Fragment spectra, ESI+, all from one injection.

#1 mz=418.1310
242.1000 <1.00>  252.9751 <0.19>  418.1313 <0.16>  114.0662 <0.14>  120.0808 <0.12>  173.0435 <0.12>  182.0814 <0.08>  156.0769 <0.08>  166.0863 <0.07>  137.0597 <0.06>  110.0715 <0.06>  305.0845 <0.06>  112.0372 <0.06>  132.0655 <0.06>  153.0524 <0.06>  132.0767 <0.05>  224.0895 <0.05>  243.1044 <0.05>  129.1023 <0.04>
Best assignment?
Ion C15H25NNaO11+, likely [M+Na]+ of C15H25NO11; structure open. Confidence 0.78. RT 27 s.
Peak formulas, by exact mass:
  418.1313 = precursor
  305.0845 = C10H18NaO9+
  242.1000 = C9H17NNaO5+
  224.0895 = C9H15NNaO4+
  182.0814 = C9H12NO3+
  173.0435 = C7H9O5+
  166.0863 = C9H12NO2+
  153.0524 = C6H10NaO3+
  137.0597 = C8H9O2+
  132.0655 = C5H10NO3+
  120.0808 = C8H10N+
  112.0372 = C3H7NNaO2+

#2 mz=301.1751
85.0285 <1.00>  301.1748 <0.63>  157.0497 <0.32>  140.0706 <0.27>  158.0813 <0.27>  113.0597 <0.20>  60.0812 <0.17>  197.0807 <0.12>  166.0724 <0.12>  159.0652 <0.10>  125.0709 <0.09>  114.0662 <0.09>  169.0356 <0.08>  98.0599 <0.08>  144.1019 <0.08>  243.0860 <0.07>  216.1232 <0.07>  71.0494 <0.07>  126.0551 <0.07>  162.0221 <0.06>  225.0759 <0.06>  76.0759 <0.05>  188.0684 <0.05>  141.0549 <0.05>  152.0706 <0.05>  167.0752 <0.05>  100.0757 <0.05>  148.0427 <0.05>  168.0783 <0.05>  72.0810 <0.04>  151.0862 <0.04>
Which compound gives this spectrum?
Best ion formula, uncertain: C14H25N2O5+. Confidence 0.76. RT 28 s.
Peak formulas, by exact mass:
  301.1748 = precursor
  216.1232 = C10H18NO4+ (C4H7NO lost)
  197.0807 = C10H13O4+
  159.0652 = C7H11O4+
  158.0813 = C7H12NO3+
  157.0497 = C7H9O4+
  152.0706 = C8H10NO2+
  151.0862 = C8H11N2O+
  144.1019 = C7H14NO2+
  141.0549 = C7H9O3+
  140.0706 = C7H10NO2+
  126.0551 = C6H8NO2+
  125.0709 = C6H9N2O+
  113.0597 = C6H9O2+
  100.0757 = C5H10NO+
  98.0599 = C5H8NO+
  85.0285 = C4H5O2+
  76.0759 = C3H10NO+
  72.0810 = C4H10N+
  71.0494 = C4H7O+
  60.0812 = C3H10N+

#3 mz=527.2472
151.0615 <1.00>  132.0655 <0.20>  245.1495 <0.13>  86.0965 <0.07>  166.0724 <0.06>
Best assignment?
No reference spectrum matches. Formula: undetermined. By mass alone: 151.0615 C6H7N4O+, 132.0655 C5H10NO3+, 86.0965 C5H12N+. RT 28 s.

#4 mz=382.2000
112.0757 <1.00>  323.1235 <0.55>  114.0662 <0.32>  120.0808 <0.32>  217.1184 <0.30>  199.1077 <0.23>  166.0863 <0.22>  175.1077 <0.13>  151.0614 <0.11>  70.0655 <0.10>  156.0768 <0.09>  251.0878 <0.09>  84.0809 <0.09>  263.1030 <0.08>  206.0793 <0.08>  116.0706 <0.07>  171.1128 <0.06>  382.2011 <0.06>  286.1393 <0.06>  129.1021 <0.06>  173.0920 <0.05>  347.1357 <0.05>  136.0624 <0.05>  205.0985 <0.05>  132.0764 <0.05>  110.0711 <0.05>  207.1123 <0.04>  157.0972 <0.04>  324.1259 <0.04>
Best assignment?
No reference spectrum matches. Formula: undetermined. By mass alone: 171.1128 C8H15N2O2+, 156.0768 C6H10N3O2+, 151.0614 C6H7N4O+, 120.0808 C8H10N+, 116.0706 C5H10NO2+, 114.0662 C4H8N3O+, 112.0757 C6H10NO+, 84.0809 C5H10N+, 70.0655 C4H8N+. Often a marker: 120.0808 (phenylalanine immonium); isomers are possible. RT 29 s.

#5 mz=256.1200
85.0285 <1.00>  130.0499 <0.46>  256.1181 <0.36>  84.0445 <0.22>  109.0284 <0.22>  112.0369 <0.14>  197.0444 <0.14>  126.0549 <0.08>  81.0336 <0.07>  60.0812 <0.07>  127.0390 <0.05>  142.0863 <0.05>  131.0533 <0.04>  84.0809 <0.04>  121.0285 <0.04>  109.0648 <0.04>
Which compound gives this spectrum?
Ion C12H18NO5+, likely [M+H]+ of C12H17NO5; structure open. Confidence 0.76. RT 32 s.
Candidates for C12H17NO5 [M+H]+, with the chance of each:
  18% 2-furoylcarnitine, C[N+](C)(C)CC(CC(=O)[O-])OC(=O)c1ccco1
  82% none of these
Peak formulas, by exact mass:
  256.1181 = precursor
  197.0444 = C9H9O5+ (C3H9N lost)
  142.0863 = C7H12NO2+
  130.0499 = C5H8NO3+
  127.0390 = C6H7O3+
  126.0549 = C6H8NO2+
  121.0285 = C7H5O2+
  109.0648 = C7H9O+
  109.0284 = C6H5O2+
  85.0285 = C4H5O2+
  84.0809 = C5H10N+
  84.0445 = C4H6NO+
  81.0336 = C5H5O+
  60.0812 = C3H10N+

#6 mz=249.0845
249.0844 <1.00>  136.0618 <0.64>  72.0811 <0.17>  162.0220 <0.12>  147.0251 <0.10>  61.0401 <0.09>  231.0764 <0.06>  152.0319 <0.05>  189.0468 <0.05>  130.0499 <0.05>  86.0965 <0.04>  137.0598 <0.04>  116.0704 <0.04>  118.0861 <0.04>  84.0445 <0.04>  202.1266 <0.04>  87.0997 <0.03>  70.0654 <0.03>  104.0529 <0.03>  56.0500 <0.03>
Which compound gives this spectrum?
Composition C10H14N2NaO4+; not identified further. This ion alone may not settle the call. RT 32 s.

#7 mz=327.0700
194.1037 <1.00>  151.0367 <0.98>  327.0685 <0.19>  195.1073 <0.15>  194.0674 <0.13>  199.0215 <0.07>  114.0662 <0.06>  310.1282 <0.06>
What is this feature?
Ion C12H16NaO9+, likely [M+Na]+ of C12H16O9; structure open. Some main peaks are unassigned, so the spectrum may be mixed. RT 32 s.

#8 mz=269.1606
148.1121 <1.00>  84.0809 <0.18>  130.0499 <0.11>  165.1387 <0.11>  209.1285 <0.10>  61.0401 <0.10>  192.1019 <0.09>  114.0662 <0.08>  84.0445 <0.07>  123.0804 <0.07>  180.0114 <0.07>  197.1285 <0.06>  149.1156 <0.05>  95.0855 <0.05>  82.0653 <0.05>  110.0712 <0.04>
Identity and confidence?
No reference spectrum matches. Ranked ion formulas (unconfirmed): C12H21N4O3+ (96% of fragment height). If right, neutral C12H20N4O3, [M+H]+. Under C12H21N4O3+: peaks explained: 209.1285 C11H17N2O2+, 197.1285 C10H17N2O2+, 192.1019 C11H14NO2+, 165.1387 C10H17N2+, 148.1121 C10H14N+, 130.0499 C5H8NO3+, 123.0804 C8H11O+, 114.0662 C4H8N3O+, 110.0712 C5H8N3+, 95.0855 C7H11+, 84.0809 C5H10N+, 84.0445 C4H6NO+, 82.0653 C5H8N+. RT 33 s.

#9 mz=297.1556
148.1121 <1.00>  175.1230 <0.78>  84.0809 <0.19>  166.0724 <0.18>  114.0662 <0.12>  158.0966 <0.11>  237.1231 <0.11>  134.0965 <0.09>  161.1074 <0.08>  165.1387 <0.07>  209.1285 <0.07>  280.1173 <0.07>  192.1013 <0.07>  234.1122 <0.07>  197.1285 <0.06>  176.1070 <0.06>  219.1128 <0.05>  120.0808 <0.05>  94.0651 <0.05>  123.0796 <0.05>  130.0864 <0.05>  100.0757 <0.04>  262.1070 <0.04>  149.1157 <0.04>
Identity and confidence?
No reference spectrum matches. Ranked ion formulas (unconfirmed): C13H21N4O4+ (94% of fragment height). By mass alone: 165.1387 C10H17N2+, 161.1074 C10H13N2+, 158.0966 C11H12N+, 148.1121 C10H14N+, 134.0965 C9H12N+, 114.0662 C4H8N3O+, 84.0809 C5H10N+. Often a marker: 84.0809 (lysine or pipecolate immonium); isomers are possible. RT 33 s.

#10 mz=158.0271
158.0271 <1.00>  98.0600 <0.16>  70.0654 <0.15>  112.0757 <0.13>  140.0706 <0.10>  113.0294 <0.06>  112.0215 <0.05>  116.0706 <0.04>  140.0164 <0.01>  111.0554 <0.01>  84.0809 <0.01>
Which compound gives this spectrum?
Best ion formula, uncertain: C6H8NO2S+. Confidence 0.66. RT 34 s.
Candidates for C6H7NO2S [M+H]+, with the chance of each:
  21% Cc1ncsc1CC(=O)O
  79% none of these
Peak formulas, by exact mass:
  158.0271 = precursor
  140.0164 = C6H6NOS+ (H2O lost)
  112.0215 = C5H6NS+ (CH2O2 lost)
  98.0600 = C5H8NO+ (COS lost)
  70.0654 = C4H8N+ (C2O2S lost)

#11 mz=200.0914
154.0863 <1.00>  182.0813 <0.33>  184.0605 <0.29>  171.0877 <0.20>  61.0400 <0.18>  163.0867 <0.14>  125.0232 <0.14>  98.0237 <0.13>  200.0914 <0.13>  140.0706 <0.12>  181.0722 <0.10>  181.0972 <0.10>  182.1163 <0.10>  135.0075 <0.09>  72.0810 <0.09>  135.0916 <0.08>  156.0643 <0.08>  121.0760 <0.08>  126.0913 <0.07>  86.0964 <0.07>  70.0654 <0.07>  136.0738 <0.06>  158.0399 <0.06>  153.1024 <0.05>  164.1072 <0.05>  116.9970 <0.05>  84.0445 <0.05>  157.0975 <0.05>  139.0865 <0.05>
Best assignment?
Composition C9H14NO4+; not identified further. A better scan would help confirm this. Confidence 0.97. RT 36 s.
Peak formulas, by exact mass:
  200.0914 = precursor
  184.0605 = C8H10NO4+ (CH4 lost)
  182.0813 = C9H12NO3+ (H2O lost)
  154.0863 = C8H12NO2+ (CH2O2 lost)
  140.0706 = C7H10NO2+ (C2H4O2 lost)
  126.0913 = C7H12NO+ (C2H2O3 lost)
  125.0232 = C6H5O3+ (C3H9NO lost)
  98.0237 = C4H4NO2+
  86.0964 = C5H12N+
  84.0445 = C4H6NO+
  72.0810 = C4H10N+
  70.0654 = C4H8N+

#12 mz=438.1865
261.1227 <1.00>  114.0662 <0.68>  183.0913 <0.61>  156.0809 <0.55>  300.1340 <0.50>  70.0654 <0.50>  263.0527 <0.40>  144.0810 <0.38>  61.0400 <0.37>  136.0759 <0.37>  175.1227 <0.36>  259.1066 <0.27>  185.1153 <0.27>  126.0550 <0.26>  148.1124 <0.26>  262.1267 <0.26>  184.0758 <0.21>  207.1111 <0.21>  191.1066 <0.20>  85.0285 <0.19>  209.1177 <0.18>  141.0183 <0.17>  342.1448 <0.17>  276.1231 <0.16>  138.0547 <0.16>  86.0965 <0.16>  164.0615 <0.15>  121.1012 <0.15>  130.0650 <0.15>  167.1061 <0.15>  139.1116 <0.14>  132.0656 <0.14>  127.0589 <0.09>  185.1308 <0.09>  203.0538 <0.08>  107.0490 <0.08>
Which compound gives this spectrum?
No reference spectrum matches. Ranked ion formulas (unconfirmed): C20H28N3O8+ (96% of fragment height). By mass alone: 156.0809 C11H10N+, 148.1124 C10H14N+, 144.0810 C10H10N+, 136.0759 C8H10NO+, 132.0656 C5H10NO3+, 130.0650 C9H8N+, 126.0550 C6H8NO2+, 121.1012 C9H13+, 114.0662 C4H8N3O+, 86.0965 C5H12N+, 85.0285 C4H5O2+, 70.0654 C4H8N+. Often a marker: 136.0759 (tyrosine immonium), 130.0650 (indole methylene), 70.0654 (proline immonium); isomers are possible. RT 37 s.

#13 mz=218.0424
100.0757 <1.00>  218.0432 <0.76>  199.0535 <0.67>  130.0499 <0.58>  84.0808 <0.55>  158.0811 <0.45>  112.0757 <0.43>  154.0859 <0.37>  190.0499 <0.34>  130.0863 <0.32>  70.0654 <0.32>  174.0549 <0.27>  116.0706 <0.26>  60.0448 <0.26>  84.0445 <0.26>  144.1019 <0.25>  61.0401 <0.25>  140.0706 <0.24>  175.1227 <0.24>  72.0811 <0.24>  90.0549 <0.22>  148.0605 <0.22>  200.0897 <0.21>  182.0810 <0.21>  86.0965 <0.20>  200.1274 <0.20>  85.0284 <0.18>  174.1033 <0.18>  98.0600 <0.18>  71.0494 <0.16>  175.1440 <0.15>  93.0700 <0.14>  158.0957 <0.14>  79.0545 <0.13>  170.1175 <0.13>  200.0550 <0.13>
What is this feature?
Composition C9H9NNaO4+; not identified further. This ion alone may not settle the call. Some main peaks are unassigned, so the spectrum may be mixed. RT 37 s.

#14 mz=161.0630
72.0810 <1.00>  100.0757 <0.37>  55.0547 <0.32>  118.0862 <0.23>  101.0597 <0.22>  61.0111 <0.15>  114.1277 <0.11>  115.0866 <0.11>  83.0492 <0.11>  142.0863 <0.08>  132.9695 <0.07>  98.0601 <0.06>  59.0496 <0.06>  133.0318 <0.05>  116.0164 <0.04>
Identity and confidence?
Best ion formula, uncertain: C7H13O2S+. This ion alone may not settle the call. Some main peaks are unassigned, so the spectrum may be mixed. RT 37 s.

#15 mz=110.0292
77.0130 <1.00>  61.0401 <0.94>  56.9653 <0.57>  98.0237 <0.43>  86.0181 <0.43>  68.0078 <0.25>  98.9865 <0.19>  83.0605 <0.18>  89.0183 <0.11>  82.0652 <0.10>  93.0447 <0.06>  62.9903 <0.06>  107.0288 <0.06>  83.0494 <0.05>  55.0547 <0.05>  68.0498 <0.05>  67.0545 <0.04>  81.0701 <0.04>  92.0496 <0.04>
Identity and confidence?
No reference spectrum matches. Formula: undetermined. RT 38 s.

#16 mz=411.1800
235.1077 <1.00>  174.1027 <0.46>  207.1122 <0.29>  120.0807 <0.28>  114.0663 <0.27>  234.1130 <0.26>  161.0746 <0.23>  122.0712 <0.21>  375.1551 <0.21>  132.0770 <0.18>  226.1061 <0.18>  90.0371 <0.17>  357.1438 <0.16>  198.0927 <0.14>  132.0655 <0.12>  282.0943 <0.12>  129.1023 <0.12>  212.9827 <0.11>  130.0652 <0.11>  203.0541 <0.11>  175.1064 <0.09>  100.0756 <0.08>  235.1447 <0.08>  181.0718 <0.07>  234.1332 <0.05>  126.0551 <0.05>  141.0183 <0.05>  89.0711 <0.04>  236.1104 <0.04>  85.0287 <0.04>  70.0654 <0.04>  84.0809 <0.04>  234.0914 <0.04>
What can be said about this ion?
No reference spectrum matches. Formula: undetermined. By mass alone: 132.0655 C5H10NO3+, 130.0652 C9H8N+, 129.1023 C6H13N2O+, 122.0712 C6H8N3+, 120.0807 C8H10N+, 114.0663 C4H8N3O+, 100.0756 C5H10NO+. Often a marker: 120.0807 (phenylalanine immonium); isomers are possible. RT 38 s.

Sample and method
Sample origin: Homo sapiens
Acquired on: Q Exactive
Preparation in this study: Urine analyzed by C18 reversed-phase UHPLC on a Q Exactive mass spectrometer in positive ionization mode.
This injection: method: C18 RP-UHPLC positive mode, Q Exactive; clinical group: healthy; material: urine
Project: SEED Grants - - Urine
